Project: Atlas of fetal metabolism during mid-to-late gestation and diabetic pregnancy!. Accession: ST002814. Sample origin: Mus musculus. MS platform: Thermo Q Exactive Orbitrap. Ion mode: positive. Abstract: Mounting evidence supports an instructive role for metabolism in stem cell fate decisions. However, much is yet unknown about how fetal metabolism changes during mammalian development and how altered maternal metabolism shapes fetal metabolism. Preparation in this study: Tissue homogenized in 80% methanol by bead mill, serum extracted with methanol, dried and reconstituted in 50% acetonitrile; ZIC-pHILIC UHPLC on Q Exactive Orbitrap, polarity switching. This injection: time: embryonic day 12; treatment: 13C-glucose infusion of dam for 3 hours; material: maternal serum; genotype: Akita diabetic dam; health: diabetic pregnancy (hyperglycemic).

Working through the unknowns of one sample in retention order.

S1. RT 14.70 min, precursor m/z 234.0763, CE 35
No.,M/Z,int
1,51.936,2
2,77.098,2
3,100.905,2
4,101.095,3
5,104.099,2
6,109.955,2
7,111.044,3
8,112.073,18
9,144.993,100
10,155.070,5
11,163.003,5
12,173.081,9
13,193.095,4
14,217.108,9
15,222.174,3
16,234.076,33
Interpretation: [M+Na]+ of C7H17NO4S; best candidate, uncertain: C[N+](C)(CCO)CCCS(=O)(=O)[O-]. Likely class: Organic sulfonic acids and derivatives.
Peaks:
234.076 = C7H17NNaO4S+ (precursor)
163.003 = C3H8NaO4S+ loss of C4H9N
144.993 = C3H6NaO3S+ loss of C4H11NO
112.073 = C4H11NNaO+ loss of C3H6O3S
Ranked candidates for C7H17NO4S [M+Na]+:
C[N+](C)(CCO)CCCS(=O)(=O)[O-]: 58%
not listed: 42%

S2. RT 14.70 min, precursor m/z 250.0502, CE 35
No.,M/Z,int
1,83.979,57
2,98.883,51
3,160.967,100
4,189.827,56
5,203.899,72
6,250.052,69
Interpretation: Likely inorganic or metal-containing ion.

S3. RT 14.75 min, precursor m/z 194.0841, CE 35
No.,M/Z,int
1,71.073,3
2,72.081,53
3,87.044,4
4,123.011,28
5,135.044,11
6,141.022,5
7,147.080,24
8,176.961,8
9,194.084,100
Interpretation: Best ion formula, uncertain: C7H16NO3S+.
Peaks:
194.084 = C7H16NO3S+ (precursor)
123.011 = C3H7O3S+ loss of C4H9N
87.044 = C4H7O2+ loss of C3H9NOS
72.081 = C4H10N+ loss of C3H6O3S

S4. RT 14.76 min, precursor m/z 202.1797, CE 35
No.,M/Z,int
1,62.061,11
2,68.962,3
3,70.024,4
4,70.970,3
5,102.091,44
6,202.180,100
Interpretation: Likely 4-Hydroxy-1-(2-hydroxyethyl)-2,2,6,6-tetramethylpiperidine, CC1(C)CC(O)CC(C)(C)N1CCO (C11H23NO2, [M+H]+).
Peaks:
202.180 = C11H24NO2+ (precursor)
102.091 = C5H12NO+ loss of C6H12O
62.061 = C2H8NO+ loss of C9H16O
Ranked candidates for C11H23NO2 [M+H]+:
4-Hydroxy-1-(2-hydroxyethyl)-2,2,6,6-tetramethylpiperidine, CC1(C)CC(O)CC(C)(C)N1CCO: 77%
not listed: 23%

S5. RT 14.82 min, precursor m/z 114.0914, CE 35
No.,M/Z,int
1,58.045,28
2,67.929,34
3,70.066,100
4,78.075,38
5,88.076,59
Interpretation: Ion formula C6H12NO+; adduct and structure open.
Peaks:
88.076 = C4H10NO+ loss of C2H2
70.066 = C4H8N+ loss of C2H4O
Ranked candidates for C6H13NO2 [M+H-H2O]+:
4-(2-Hydroxyethyl)morpholine, OCCN1CCOCC1: 23%
not listed: 77%

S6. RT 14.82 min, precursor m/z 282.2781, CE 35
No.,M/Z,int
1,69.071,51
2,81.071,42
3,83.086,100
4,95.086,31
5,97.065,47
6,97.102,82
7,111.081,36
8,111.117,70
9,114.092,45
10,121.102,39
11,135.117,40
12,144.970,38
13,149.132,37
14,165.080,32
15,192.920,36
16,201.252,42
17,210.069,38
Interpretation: Ion C18H36NO+, likely [M+H]+ of C18H35NO; structure open. Likely class: Fatty Acyls.
Peaks:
149.132 = C11H17+ loss of C7H19NO
135.117 = C10H15+ loss of C8H21NO
121.102 = C9H13+ loss of C9H23NO
114.092 = C6H12NO+ loss of C12H24
111.117 = C8H15+ loss of C10H21NO
111.081 = C7H11O+ loss of C11H25N
97.102 = C7H13+ loss of C11H23NO
97.065 = C6H9O+ loss of C12H27N
95.086 = C7H11+ loss of C11H25NO
83.086 = C6H11+ loss of C12H25NO
81.071 = C6H9+
69.071 = C5H9+

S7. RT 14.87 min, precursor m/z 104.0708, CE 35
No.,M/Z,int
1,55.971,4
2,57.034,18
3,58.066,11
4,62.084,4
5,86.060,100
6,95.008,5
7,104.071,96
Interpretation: [M+H]+ of C4H9NO2; best candidate, uncertain: 3-aminoisobutanoic acid, CC(CN)C(=O)O.
Peaks:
104.071 = C4H10NO2+ (precursor)
86.060 = C4H8NO+ loss of H2O
58.066 = C3H8N+ loss of CH2O2
57.034 = C3H5O+ loss of CH5NO
Ranked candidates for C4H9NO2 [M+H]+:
3-aminoisobutanoic acid, CC(CN)C(=O)O: 62%
not listed: 38%

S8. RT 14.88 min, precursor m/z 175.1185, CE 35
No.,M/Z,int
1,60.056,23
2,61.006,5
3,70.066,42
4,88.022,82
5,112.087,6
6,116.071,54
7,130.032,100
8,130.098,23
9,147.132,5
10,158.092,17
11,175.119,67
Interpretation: Likely Arginine, NC(N)=NCCCC(N)C(=O)O (C6H14N4O2, [M+H]+).

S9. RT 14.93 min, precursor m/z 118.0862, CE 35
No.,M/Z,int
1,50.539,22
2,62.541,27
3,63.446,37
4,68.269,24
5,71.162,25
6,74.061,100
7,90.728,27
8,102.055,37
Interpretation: Ion formula C5H12NO2+; adduct and structure open. Much of the strong signal is not assigned to this ion.

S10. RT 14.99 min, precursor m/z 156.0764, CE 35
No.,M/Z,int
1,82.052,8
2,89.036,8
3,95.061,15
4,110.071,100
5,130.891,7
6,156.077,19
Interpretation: Ion C6H10N3O2+, likely [M+H]+ of C6H9N3O2; structure open.
Peaks:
156.077 = C6H10N3O2+ (precursor)
110.071 = C5H8N3+ loss of CH2O2
95.061 = C5H7N2+ loss of CH3NO2
Ranked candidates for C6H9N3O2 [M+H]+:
histidine, NC(Cc1c[nH]cn1)C(=O)O: 32%
3-Imidazolyl-alanine, NC(Cc1ncc[nH]1)C(=O)O: 7%
Cc1ncc(N)n1CC(=O)O (in silico): 4%
not listed: 57%

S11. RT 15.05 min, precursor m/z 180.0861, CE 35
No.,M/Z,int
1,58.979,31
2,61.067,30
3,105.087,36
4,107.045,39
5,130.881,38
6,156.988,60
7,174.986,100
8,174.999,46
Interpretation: Ion formula C6H14NO5+; adduct and structure open. A better scan would help confirm this. Much of the strong signal is not assigned to this ion. The spectrum may be mixed.

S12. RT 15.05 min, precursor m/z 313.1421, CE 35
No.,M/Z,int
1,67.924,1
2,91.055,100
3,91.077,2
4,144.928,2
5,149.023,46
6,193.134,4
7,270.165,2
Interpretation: [M+H]+ of C19H20O4; probably Benzyl butyl phthalate, CCCCOC(=O)c1ccccc1C(=O)OCc1ccccc1 or a near isomer. Likely class: Benzene and substituted derivatives.
Peaks:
149.023 = C8H5O3+ loss of C11H16O
91.055 = C7H7+
Ranked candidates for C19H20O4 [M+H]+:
Benzyl butyl phthalate, CCCCOC(=O)c1ccccc1C(=O)OCc1ccccc1: 86%
not listed: 14%

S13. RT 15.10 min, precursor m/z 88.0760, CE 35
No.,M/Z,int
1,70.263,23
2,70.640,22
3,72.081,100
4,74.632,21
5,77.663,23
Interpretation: Ion formula C4H10NO+; adduct and structure open. A better scan would help confirm this.

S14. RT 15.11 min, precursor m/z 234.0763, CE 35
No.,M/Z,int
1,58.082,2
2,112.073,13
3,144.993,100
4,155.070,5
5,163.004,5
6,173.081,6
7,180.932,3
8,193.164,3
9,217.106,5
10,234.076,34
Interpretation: [M+Na]+ of C7H17NO4S; best candidate, uncertain: C[N+](C)(CCO)CCCS(=O)(=O)[O-]. Likely class: Organic sulfonic acids and derivatives.
Peaks:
234.076 = C7H17NNaO4S+ (precursor)
163.004 = C3H8NaO4S+ loss of C4H9N
144.993 = C3H6NaO3S+ loss of C4H11NO
112.073 = C4H11NNaO+ loss of C3H6O3S
Ranked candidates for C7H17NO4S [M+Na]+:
C[N+](C)(CCO)CCCS(=O)(=O)[O-]: 59%
not listed: 41%

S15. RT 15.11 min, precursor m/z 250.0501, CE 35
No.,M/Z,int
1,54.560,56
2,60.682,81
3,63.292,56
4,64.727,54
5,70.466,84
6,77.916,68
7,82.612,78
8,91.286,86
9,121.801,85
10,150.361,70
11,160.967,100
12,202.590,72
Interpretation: Ion formula C7H17KNO4S+; adduct and structure open. Another ion of the same compound would help confirm this. Much of the strong signal is not assigned to this ion.

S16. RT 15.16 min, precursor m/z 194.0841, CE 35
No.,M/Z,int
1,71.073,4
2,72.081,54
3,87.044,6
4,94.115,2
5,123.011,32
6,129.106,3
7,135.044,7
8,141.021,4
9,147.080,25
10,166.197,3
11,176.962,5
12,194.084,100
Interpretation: Best ion formula, uncertain: C7H16NO3S+.
Peaks:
194.084 = C7H16NO3S+ (precursor)
123.011 = C3H7O3S+ loss of C4H9N
87.044 = C4H7O2+ loss of C3H9NOS
72.081 = C4H10N+ loss of C3H6O3S

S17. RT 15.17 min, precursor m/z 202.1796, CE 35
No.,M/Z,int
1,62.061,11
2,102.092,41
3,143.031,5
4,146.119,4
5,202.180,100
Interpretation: Likely 4-Hydroxy-1-(2-hydroxyethyl)-2,2,6,6-tetramethylpiperidine, CC1(C)CC(O)CC(C)(C)N1CCO (C11H23NO2, [M+H]+). Likely class: Piperidines.
Peaks:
202.180 = C11H24NO2+ (precursor)
102.092 = C5H12NO+ loss of C6H12O
62.061 = C2H8NO+ loss of C9H16O
Ranked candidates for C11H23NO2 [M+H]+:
4-Hydroxy-1-(2-hydroxyethyl)-2,2,6,6-tetramethylpiperidine, CC1(C)CC(O)CC(C)(C)N1CCO: 78%
1-(2-hydroxyethyl)-2,2,5,6-tetramethylpiperidin-4-ol, CC1C(O)CC(C)(C)N(CCO)C1C: 4%
1-(2-hydroxyethyl)-2,2,5,5-tetramethylpiperidin-4-ol, CC1(C)CN(CCO)C(C)(C)CC1O: 4%
not listed: 14%

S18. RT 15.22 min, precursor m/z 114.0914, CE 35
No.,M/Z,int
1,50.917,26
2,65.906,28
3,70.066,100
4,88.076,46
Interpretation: Ion C6H12NO+, likely [M+H]+ of C6H11NO; structure open.
Peaks:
88.076 = C4H10NO+ loss of C2H2
70.066 = C4H8N+ loss of C2H4O
Ranked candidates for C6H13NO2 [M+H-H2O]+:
4-(2-Hydroxyethyl)morpholine, OCCN1CCOCC1: 16%
not listed: 84%

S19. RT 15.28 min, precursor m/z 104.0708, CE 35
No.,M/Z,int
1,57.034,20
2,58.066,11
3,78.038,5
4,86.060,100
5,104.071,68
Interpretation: [M+H]+ of C4H9NO2; best candidate, uncertain: 3-aminoisobutanoic acid, CC(CN)C(=O)O.
Peaks:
104.071 = C4H10NO2+ (precursor)
86.060 = C4H8NO+ loss of H2O
58.066 = C3H8N+ loss of CH2O2
57.034 = C3H5O+ loss of CH5NO
Ranked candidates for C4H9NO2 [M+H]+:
3-aminoisobutanoic acid, CC(CN)C(=O)O: 62%
not listed: 38%

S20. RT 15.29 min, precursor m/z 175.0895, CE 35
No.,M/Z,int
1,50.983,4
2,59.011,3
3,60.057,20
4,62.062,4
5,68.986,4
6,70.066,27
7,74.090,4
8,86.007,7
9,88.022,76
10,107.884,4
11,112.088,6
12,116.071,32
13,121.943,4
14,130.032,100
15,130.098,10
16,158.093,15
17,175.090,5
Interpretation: Precursor loses C2H7N to 130.032. Small ions: 70.066 C4H8N+. Commonly read as 70.066 (proline immonium), though other structures fit. The spectrum may be mixed.

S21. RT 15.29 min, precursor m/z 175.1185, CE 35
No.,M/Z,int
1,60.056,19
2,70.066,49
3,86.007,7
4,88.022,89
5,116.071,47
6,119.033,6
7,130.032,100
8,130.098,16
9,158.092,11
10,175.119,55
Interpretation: Likely Arginine, NC(N)=NCCCC(N)C(=O)O (C6H14N4O2, [M+H]+). The spectrum may be mixed.

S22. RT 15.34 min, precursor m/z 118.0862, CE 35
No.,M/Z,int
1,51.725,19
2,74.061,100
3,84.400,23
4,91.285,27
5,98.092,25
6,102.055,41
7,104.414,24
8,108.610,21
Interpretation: Ion formula C5H12NO2+; adduct and structure open.
Peaks:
102.055 = C4H8NO2+ loss of CH4
74.061 = C3H8NO+ loss of C2H4O

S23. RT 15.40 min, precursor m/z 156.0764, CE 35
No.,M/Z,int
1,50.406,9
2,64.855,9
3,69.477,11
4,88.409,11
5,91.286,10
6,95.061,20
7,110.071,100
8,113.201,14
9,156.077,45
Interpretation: [M+H]+ of C6H9N3O2; probably histidine, NC(Cc1c[nH]cn1)C(=O)O or a near isomer. Likely class: Carboxylic acids and derivatives.
Peaks:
156.077 = C6H10N3O2+ (precursor)
110.071 = C5H8N3+ loss of CH2O2
95.061 = C5H7N2+ loss of CH3NO2
Ranked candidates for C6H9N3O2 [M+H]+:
histidine, NC(Cc1c[nH]cn1)C(=O)O: 37%
NC(Cc1cn2n1C2)C(=O)O: 3%
2-amino-3-(4H-pyrazol-3-yl)propanoic acid, NC(CC1=NN=CC1)C(=O)O: 3%
not listed: 57%

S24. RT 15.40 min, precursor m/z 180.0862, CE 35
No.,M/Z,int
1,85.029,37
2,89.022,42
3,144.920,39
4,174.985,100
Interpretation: Best ion formula, uncertain: C6H14NO5+. Much of the strong signal is not assigned to this ion. The spectrum may be mixed.

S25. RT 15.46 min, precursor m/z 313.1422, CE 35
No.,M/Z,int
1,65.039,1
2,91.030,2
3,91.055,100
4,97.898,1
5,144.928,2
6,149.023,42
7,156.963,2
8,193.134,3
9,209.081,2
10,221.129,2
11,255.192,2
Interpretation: [M+H]+ of C19H20O4; probably Benzyl butyl phthalate, CCCCOC(=O)c1ccccc1C(=O)OCc1ccccc1 or a near isomer. Likely class: Benzene and substituted derivatives.
Peaks:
149.023 = C8H5O3+ loss of C11H16O
91.055 = C7H7+
Ranked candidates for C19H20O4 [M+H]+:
Benzyl butyl phthalate, CCCCOC(=O)c1ccccc1C(=O)OCc1ccccc1: 86%
not listed: 14%
